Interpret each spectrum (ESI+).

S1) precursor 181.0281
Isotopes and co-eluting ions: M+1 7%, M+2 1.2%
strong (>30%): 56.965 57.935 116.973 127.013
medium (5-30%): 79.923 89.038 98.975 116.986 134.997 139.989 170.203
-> Likely inorganic or metal-containing ion. It comes off at 1231 s. CE 53.

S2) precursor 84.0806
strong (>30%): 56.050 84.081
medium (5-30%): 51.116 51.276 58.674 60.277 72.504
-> Ion C5H10N+, likely [M+H]+ of C5H9N; structure open. This scan alone may not settle the call. The spectrum may be mixed. It comes off at 1231 s. CE 53.
Ranked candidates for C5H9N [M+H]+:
  Pentanenitrile, CCCCC#N 0.29
  2-Methylbutyronitrile, CCC(C)C#N 0.06
  not listed 0.65
Peaks:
  56.050: C3H6N+ loss of C2H4
  84.081: C5H10N+ precursor

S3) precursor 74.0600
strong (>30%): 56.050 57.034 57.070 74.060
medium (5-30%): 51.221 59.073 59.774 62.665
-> Ion C3H8NO+, likely [M+H]+ of C3H7NO; structure open. The spectrum may be mixed. It comes off at 1231 s. CE 53.
Ranked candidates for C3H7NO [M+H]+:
  Aminoacetone, CC(=O)CN 0.51
  not listed 0.49
Peaks:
  56.050: C3H6N+ loss of H2O
  57.034: C3H5O+ loss of NH3
  74.060: C3H8NO+ precursor

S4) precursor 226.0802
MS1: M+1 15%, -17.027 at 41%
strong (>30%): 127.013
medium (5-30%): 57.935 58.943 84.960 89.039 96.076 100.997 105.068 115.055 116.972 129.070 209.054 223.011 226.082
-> Ion formula C12H15ClNO+; adduct and structure open. The selected precursor is its M+2 isotope peak. It comes off at 1231 s. CE 53.

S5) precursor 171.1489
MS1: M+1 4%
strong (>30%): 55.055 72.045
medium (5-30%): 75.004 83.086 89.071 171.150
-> [M+H]+ of C9H18N2O; best candidate, uncertain: 3-Cyclohexyl-1,1-dimethylurea, CN(C)C(=O)NC1CCCCC1. It comes off at 1232 s. CE 53.
Ranked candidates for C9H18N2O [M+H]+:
  3-Cyclohexyl-1,1-dimethylurea, CN(C)C(=O)NC1CCCCC1 0.52
  not listed 0.48
Peaks:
  55.055: C4H7+ loss of C5H12N2O
  72.045: C3H6NO+ loss of C6H13N
  83.086: C6H11+ loss of C3H8N2O
  89.071: C3H9N2O+ loss of C6H10
  171.150: C9H19N2O+ precursor

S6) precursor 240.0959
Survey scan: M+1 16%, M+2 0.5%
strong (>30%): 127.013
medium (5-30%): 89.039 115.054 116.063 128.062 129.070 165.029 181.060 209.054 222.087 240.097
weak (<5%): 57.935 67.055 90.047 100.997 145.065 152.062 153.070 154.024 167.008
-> Ion formula C13H17ClNO+; adduct and structure open. The selected precursor is its M+2 isotope peak. It comes off at 1234 s. CE 53.

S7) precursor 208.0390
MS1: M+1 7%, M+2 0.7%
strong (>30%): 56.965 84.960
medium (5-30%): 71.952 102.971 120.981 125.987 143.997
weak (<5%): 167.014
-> Likely inorganic or metal-containing ion. It comes off at 1234 s. CE 53.

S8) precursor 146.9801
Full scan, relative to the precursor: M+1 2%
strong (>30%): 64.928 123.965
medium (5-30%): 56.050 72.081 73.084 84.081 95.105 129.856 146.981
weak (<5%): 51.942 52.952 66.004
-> Likely inorganic or metal-containing ion. It comes off at 1235 s. CE 53.

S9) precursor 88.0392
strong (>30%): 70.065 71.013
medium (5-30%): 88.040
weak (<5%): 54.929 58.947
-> Ion formula C3H6NO2+; adduct and structure open. The spectrum may be mixed. It comes off at 1235 s. CE 53.

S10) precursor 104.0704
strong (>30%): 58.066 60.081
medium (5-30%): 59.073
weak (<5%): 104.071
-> Ion C4H10NO2+, likely [M+H]+ of C4H9NO2; structure open. The spectrum may be mixed. It comes off at 1235 s. CE 53.
Peaks:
  58.066: C3H8N+ loss of CH2O2
  60.081: C3H10N+ loss of CO2
  104.071: C4H10NO2+ precursor

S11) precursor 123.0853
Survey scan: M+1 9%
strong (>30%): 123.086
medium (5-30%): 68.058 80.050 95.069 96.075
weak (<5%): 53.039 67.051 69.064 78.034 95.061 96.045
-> Neutral losses: HCN to 96.075. No formula scored well. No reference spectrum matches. It comes off at 1237 s. CE 53.

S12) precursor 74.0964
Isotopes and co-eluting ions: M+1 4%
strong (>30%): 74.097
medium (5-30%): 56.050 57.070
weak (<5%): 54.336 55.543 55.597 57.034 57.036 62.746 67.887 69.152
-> Ion formula C4H12N+; adduct and structure open. It comes off at 1237 s. CE 53.

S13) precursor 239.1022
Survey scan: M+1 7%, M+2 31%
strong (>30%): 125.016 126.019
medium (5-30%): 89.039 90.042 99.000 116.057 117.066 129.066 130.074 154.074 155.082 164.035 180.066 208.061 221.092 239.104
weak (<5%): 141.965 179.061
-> Ion formula C13H17ClNO+; adduct and structure open. The selected precursor is its M+1 isotope peak. It comes off at 1238 s. CE 53.

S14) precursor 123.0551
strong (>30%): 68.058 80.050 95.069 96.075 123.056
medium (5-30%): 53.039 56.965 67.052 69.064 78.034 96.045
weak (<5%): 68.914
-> Ion formula C6H7N2O+; adduct and structure open. The spectrum may be mixed. It comes off at 1238 s. CE 53.

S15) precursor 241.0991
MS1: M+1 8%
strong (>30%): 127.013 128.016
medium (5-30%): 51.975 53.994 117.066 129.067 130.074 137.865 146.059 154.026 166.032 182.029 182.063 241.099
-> No formula scored well. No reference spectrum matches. It comes off at 1238 s. CE 53.

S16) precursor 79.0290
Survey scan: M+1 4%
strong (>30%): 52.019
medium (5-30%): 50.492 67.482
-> Tentative composition C4H3N2+. This scan alone may not settle the call. It comes off at 1238 s. CE 53.
Ranked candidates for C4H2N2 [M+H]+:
  fumaronitrile, N#CC=CC#N 0.10
  not listed 0.90
Peaks:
  52.019: C3H2N+ loss of HCN

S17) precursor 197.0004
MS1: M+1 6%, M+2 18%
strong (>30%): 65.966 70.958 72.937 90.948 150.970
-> Likely inorganic or metal-containing ion. It comes off at 1241 s. CE 53.

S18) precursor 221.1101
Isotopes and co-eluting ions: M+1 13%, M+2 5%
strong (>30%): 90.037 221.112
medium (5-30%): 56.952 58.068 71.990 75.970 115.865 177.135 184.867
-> [M+H]+ of C12H16N2S; best candidate, uncertain: Xylazine, Cc1cccc(C)c1NC1=NCCCS1. It comes off at 1241 s. CE 53.

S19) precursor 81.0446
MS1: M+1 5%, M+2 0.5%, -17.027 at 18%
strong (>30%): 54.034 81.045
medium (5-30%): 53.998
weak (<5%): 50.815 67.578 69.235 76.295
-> Ion C4H5N2+, likely [M+H]+ of C4H4N2; structure open. It comes off at 1244 s. CE 53.
Ranked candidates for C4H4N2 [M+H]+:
  Pyrimidine, c1cncnc1 0.29
  Pyridazine, c1ccnnc1 0.07
  Pyrazine, c1cnccn1 0.07
  not listed 0.57
Peaks:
  54.034: C3H4N+ loss of HCN
  81.045: C4H5N2+ precursor

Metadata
Source: Rattus norvegicus
Instrument: Thermo Q Exactive Orbitrap
Study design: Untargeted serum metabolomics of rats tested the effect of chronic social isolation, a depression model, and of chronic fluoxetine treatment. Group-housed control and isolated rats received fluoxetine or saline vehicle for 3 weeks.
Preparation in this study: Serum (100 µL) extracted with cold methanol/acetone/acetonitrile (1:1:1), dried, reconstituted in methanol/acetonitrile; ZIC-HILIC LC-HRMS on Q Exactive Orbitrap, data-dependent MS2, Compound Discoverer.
Health: control (group housed)
Treatment: fluoxetine
Dose: 15 mg/kg/day
Material: serum
Time: 3 weeks treatment
Study: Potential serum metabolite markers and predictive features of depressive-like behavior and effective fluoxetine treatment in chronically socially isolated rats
